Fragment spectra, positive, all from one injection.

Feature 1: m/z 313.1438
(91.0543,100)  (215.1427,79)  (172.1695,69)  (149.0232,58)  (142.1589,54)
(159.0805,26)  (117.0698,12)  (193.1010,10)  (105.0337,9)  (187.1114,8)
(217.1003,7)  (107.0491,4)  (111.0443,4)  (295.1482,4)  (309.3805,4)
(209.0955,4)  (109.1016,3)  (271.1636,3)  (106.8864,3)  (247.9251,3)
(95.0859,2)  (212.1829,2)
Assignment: [M+H]+ of C19H20O4; a weak lead is Benzyl butyl phthalate, CCCCOC(=O)c1ccccc1C(=O)OCc1ccccc1 or something close to it. Class: Benzene and substituted derivatives. (p = 0.50). Elutes at 12.5 min.
Peak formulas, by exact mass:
m/z 91.0543 C7H7+
m/z 105.0337 C7H5O+
m/z 107.0491 C7H7O+
m/z 117.0698 C9H9+
m/z 149.0232 C8H5O3+
m/z 159.0805 C11H11O+
m/z 187.1114 C13H15O+
m/z 193.1010 C15H13+
m/z 215.1427 C15H19O+ loss of C4H2O3
m/z 217.1003 C17H13+ loss of C2H8O4
Candidates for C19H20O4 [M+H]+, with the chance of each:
Benzyl butyl phthalate, CCCCOC(=O)c1ccccc1C(=O)OCc1ccccc1 0.50
something else 0.50

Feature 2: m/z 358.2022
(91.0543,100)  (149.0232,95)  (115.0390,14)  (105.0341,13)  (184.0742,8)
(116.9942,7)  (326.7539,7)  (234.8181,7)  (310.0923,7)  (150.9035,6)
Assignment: Tentative formulas, best first: C21H28NO4+ 0.68. Assuming C21H28NO4+: assigned ions: 149.0232 C8H5O3+, 115.0390 C5H7O3+, 105.0341 C7H5O+, 91.0543 C7H7+. Elutes at 11.9 min.

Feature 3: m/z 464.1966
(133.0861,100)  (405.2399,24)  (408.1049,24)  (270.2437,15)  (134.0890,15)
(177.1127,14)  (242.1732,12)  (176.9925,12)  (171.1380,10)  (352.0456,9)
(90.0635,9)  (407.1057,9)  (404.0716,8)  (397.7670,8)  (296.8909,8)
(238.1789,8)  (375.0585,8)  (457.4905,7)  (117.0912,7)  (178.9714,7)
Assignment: By mass alone: 171.1380 C10H19O2+, 133.0861 C6H13O3+, 117.0912 C6H13O2+. Often a marker: 133.0861 (polyethylene glycol unit); isomers are possible. Elutes at 15.1 min.

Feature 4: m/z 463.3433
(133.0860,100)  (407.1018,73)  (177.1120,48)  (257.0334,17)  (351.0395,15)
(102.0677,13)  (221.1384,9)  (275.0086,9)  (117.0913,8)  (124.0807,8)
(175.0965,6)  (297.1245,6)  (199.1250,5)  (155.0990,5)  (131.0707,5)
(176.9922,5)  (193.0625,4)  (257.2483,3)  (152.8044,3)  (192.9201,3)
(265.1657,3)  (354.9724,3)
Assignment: By mass alone: 133.0860 C6H13O3+, 117.0913 C6H13O2+. Often a marker: 133.0860 (polyethylene glycol unit); isomers are possible. Elutes at 15.1 min.

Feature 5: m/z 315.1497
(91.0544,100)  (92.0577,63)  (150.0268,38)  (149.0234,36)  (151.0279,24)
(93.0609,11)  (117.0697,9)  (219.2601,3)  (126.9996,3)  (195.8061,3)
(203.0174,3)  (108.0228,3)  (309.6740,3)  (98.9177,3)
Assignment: By mass alone: 117.0697 C9H9+, 91.0544 C7H7+. Often a marker: 91.0544 (benzyl or tropylium); isomers are possible. Elutes at 11.5 min.

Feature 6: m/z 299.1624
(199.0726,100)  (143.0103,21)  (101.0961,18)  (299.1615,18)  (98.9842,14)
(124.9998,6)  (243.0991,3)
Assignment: [M+H]+ of C12H27O6P; a weak lead is Bis(2-butoxyethyl) hydrogen phosphate, CCCCOCCOP(=O)(O)OCCOCCCC or something close to it. Class: Organic phosphoric acids and derivatives. (p = 0.70). Elutes at 12.7 min.
Peak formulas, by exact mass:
m/z 98.9842 H4O4P+
m/z 101.0961 C6H13O+
m/z 124.9998 C2H6O4P+
m/z 143.0103 C2H8O5P+
m/z 199.0726 C6H16O5P+
m/z 299.1615 C12H28O6P+ precursor
Candidates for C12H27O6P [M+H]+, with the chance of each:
Bis(2-butoxyethyl) hydrogen phosphate, CCCCOCCOP(=O)(O)OCCOCCCC 0.26
bis(1-butoxyethyl) hydrogen phosphate, CCCCOC(C)OP(=O)(O)OC(C)OCCCC 0.03
something else 0.71

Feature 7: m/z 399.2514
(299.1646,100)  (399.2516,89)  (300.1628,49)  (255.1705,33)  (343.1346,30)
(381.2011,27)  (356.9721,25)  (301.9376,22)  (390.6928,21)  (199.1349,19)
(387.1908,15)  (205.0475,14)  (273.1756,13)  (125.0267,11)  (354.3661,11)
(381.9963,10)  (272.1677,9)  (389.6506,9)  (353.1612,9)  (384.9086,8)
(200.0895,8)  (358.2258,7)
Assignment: Ion formula probably C18H40O7P+. Elutes at 15.1 min.

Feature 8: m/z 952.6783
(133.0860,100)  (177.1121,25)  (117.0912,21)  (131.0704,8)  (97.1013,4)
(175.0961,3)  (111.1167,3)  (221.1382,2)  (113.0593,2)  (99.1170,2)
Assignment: C46H98NO18+; most likely C46H94O18 as [M+NH4]+. No structure assigned. (p = 0.72). Elutes at 14.9 min.
Peak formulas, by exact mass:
m/z 117.0912 C6H13O2+
m/z 131.0704 C6H11O3+
m/z 133.0860 C6H13O3+
m/z 177.1121 C8H17O4+
Candidates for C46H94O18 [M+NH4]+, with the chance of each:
CCCCCCCCCCCCOCCOCCOCCOCCOCCOCCOCCOCCOCCOCCOCCOCCOCCOCCOCCOCCOCCO 0.48
something else 0.52

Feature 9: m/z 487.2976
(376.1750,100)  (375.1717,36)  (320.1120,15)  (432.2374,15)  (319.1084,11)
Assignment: Ion formula probably C29H44O4P+. Much of the strong signal is not assigned to this ion. Elutes at 13.3 min.

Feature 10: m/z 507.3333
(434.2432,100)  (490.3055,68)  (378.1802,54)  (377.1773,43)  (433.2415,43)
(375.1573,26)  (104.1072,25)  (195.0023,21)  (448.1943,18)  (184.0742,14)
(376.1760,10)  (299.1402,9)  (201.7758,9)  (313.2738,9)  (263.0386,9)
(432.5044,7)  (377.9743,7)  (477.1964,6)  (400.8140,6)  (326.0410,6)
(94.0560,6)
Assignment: Tentative formulas, best first: C30H43N4O3+ 0.58. Assuming C30H43N4O3+: assigned ions: 490.3055 C30H40N3O3+, 434.2432 C26H32N3O3+, 378.1802 C22H24N3O3+, 313.2738 C19H37O3+, 299.1402 C17H19N2O3+, 104.1072 C5H14NO+. Mass differences fit NH3 to 490.3055. Elutes at 12.3 min.

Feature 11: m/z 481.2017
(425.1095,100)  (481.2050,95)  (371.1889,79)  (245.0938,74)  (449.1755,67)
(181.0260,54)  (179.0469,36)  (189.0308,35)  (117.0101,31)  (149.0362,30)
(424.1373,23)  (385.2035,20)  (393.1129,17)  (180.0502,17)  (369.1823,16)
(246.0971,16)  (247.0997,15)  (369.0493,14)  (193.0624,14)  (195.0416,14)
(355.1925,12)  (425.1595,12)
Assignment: Reads as calcium adduct ion (CaC17H37N4O7S+). (p = 0.61). Elutes at 11.0 min.

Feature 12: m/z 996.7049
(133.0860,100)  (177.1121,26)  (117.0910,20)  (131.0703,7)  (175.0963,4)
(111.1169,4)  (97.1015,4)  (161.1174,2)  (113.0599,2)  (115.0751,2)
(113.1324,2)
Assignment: By mass alone: 133.0860 C6H13O3+, 131.0703 C6H11O3+, 117.0910 C6H13O2+. Often a marker: 133.0860 (polyethylene glycol unit); isomers are possible. Elutes at 14.8 min.

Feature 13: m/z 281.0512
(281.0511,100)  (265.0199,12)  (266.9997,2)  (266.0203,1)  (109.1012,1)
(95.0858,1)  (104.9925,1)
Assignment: Not annotated. Elutes at 11.0 min.

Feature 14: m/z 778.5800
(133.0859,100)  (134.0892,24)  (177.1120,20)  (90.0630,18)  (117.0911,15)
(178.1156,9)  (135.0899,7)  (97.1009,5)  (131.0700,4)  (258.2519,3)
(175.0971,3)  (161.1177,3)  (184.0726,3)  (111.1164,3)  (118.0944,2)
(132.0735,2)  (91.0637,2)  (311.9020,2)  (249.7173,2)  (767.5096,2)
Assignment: By mass alone: 133.0859 C6H13O3+, 117.0911 C6H13O2+, 97.1009 C7H13+. Often a marker: 133.0859 (polyethylene glycol unit); isomers are possible. Elutes at 15.7 min.

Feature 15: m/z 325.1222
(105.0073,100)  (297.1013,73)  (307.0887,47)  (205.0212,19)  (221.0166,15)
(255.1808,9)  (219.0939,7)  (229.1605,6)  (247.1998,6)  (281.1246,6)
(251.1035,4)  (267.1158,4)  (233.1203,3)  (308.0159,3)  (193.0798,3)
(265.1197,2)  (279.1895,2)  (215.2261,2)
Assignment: Ion formula probably C23H17O2+. This scan alone may not settle the call. Much of the strong signal is not assigned to this ion. Elutes at 11.0 min.

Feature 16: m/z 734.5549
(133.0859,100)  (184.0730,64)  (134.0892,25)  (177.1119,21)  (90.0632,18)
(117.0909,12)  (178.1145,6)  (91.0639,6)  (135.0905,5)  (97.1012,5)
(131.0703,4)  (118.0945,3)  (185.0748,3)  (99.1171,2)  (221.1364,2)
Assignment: Tentative formulas, best first: C41H77NNaO8+ 0.12. By mass alone: 133.0859 C6H13O3+, 117.0909 C6H13O2+. Often a marker: 133.0859 (polyethylene glycol unit); isomers are possible. Elutes at 15.9 min.

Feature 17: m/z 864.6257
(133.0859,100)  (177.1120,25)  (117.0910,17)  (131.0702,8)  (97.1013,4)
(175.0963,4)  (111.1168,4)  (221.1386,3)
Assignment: C42H90NO16+; most likely C42H86O16 as [M+NH4]+. No structure assigned. (p = 0.83). Elutes at 15.2 min.
Peak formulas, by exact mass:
m/z 97.1013 C7H13+
m/z 117.0910 C6H13O2+
m/z 131.0702 C6H11O3+
m/z 133.0859 C6H13O3+
m/z 175.0963 C8H15O4+
m/z 177.1120 C8H17O4+
Candidates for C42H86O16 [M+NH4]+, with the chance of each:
CCCCCCCCCCCCOCCOCCOCCOCCOCCOCCOCCOCCOCCOCCOCCOCCOCCOCCOCCO 0.45
something else 0.55

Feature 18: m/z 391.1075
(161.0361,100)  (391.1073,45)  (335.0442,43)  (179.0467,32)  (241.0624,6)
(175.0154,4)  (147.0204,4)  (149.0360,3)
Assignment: Reads as metal adduct ion. (p = 0.65). Elutes at 13.9 min.

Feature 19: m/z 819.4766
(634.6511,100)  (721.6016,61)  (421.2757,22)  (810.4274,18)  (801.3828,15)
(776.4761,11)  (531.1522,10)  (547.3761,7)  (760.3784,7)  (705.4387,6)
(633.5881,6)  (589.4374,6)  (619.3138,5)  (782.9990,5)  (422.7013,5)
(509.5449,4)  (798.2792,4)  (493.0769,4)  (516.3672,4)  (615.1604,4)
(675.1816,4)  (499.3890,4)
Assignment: Ion formula probably C36H78NaO14P2+. Another ion of the same compound would help confirm this. Much of the strong signal is not assigned to this ion. Elutes at 12.8 min.

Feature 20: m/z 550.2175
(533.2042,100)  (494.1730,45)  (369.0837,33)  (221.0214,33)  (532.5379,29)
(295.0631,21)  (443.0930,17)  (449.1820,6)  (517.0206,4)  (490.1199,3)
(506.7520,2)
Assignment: Reads as siloxane background ion. This scan alone may not settle the call. (p = 0.93). Elutes at 10.8 min.

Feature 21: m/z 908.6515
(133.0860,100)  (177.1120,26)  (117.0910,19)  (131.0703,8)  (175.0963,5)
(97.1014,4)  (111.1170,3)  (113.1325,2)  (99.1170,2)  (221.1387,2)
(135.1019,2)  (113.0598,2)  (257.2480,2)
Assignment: [M+NH4]+ of C44H90O17; a weak lead is CCCCCCCCCCCCOCCOCCOCCOCCOCCOCCOCCOCCOCCOCCOCCOCCOCCOCCOCCOCCO or something close to it. Class: Organooxygen compounds. (p = 0.51). Elutes at 15.0 min.
Peak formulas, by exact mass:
m/z 117.0910 C6H13O2+
m/z 131.0703 C6H11O3+
m/z 133.0860 C6H13O3+
m/z 175.0963 C8H15O4+
m/z 177.1120 C8H17O4+
Candidates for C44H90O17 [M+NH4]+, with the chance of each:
CCCCCCCCCCCCOCCOCCOCCOCCOCCOCCOCCOCCOCCOCCOCCOCCOCCOCCOCCOCCO 0.35
something else 0.65

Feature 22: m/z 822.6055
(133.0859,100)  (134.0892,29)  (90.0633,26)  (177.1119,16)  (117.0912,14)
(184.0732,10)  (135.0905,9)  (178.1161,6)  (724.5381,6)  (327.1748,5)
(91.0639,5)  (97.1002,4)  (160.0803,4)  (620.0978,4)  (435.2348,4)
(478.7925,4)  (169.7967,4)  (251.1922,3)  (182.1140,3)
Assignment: Ion formula probably C40H86NO15+. What was isolated is the M+2 isotope of that ion. (p = 0.52). Elutes at 15.5 min.

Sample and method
Organism: Homo sapiens
Instrument: LTQ Orbitrap Velos
Material: cultured lung cells, lipid extract
Treatment: mock infection
Time: 36 h
Strain: Calu-3
Extract: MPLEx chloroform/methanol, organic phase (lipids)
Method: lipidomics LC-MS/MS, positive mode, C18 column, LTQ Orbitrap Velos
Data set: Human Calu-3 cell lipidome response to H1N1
